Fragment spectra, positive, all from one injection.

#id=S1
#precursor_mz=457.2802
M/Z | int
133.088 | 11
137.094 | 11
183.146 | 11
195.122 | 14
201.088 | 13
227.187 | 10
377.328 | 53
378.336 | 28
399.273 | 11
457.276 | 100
Ion formula probably C22H42NaO8+. This scan alone may not settle the call. tR 382 s.

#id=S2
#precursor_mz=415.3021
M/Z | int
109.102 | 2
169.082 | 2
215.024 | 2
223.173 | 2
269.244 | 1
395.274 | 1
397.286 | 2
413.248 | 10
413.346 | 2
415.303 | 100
Ion formula probably C21H44NaO6+. Another ion of the same compound would help confirm this. tR 379 s.

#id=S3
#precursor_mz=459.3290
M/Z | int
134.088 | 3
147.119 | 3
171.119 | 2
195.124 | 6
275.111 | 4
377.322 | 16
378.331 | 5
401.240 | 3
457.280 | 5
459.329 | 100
Ion formula probably C23H48NaO7+. Another ion of the same compound would help confirm this. tR 379 s.

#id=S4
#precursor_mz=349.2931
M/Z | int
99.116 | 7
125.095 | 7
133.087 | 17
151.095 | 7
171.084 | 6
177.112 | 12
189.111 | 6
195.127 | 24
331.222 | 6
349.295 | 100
Ion formula probably C19H41O5+. tR 380 s.

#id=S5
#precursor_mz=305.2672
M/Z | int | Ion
96.093 | 20 | 
121.102 | 19 | C9H13+
123.125 | 18 | 
127.116 | 19 | 
133.085 | 31 | 
151.097 | 100 | C6H15O4+
211.205 | 19 | C14H27O+ (loss of C3H10O3)
212.211 | 23 | 
285.244 | 20 | 
286.256 | 27 | 
Likely formula C17H36O4 ([M+H]+, ion C17H37O4+). This scan alone may not settle the call. (p = 0.88). tR 380 s.
Chance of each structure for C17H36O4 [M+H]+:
  2-[2-(2-undecoxyethoxy)ethoxy]ethanol, CCCCCCCCCCCOCCOCCOCCO (24%)
  2-[2-[2-(3-methyldecoxy)ethoxy]ethoxy]ethanol, CCCCCCCC(C)CCOCCOCCOCCO (4%)
  2-[2-[2-(2-methyldecoxy)ethoxy]ethoxy]ethanol, CCCCCCCCC(C)COCCOCCOCCO (3%)
  2-[2-(2-undecan-5-yloxyethoxy)ethoxy]ethanol, CCCCCCC(CCCC)OCCOCCOCCO (3%)
  something else (66%)

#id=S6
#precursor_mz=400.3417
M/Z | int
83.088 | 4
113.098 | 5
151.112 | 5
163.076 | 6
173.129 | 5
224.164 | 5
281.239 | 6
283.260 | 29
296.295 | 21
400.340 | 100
Composition C23H46NO4+; not identified further. This scan alone may not settle the call. tR 382 s.

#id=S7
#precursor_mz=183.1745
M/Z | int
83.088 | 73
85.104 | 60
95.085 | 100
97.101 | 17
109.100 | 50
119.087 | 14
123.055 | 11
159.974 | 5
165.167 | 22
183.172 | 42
Composition C12H23O+; not identified further. This scan alone may not settle the call. tR 378 s.

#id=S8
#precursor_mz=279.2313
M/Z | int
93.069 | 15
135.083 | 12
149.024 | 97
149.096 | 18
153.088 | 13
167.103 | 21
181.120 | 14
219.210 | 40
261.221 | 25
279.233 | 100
Composition C18H31O2+; not identified further. This scan alone may not settle the call. tR 379 s.

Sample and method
Organism or sample type: Homo sapiens
MS platform: maXis
Preparation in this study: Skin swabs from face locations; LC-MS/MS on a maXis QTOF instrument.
This injection: material: facial skin swab; treatment: Colgate facial cleanser; time: day 1, 24 hours after first use
Data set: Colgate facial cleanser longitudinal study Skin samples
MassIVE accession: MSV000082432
